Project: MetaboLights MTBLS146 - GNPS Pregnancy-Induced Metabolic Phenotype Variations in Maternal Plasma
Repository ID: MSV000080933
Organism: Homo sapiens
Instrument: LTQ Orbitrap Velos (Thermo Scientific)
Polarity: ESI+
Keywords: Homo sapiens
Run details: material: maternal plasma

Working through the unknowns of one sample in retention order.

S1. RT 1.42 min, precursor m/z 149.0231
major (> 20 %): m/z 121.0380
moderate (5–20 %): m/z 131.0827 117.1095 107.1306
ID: Tentative composition C8H5O3+. A better scan would help confirm this. Much of the strong signal is not assigned to this ion.

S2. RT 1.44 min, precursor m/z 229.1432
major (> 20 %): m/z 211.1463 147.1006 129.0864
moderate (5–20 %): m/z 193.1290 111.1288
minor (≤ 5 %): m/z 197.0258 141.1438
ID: Tentative composition C12H21O4+. A better scan would help confirm this. Much of the strong signal is not assigned to this ion.

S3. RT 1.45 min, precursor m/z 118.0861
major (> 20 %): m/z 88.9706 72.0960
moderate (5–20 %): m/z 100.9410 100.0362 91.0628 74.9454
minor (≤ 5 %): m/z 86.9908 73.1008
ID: Tentative composition C5H12NO2+. A better scan would help confirm this. Much of the strong signal is not assigned to this ion.

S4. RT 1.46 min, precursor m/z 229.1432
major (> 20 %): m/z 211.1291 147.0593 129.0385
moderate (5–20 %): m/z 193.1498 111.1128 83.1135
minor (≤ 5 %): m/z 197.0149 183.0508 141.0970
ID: Tentative composition C12H21O4+. A better scan would help confirm this.

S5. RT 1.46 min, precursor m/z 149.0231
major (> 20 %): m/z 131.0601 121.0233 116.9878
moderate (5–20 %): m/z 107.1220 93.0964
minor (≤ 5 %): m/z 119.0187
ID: Tentative composition C8H5O3+. A better scan would help confirm this. Much of the strong signal is not assigned to this ion.

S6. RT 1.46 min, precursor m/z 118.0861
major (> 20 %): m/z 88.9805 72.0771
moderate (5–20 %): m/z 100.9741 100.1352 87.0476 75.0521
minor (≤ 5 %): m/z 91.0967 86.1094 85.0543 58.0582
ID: Tentative composition C5H12NO2+.

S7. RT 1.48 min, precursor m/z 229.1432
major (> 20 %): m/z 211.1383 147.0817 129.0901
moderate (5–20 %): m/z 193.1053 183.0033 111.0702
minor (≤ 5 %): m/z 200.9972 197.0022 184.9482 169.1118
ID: C12H21O4+; most likely C12H20O4 as [M+H]+. No structure assigned. Much of the strong signal is not assigned to this ion.

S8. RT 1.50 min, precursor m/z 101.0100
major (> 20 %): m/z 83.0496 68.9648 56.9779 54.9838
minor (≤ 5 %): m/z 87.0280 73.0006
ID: Likely inorganic or metal-containing ion. Estimated probability 0.80.
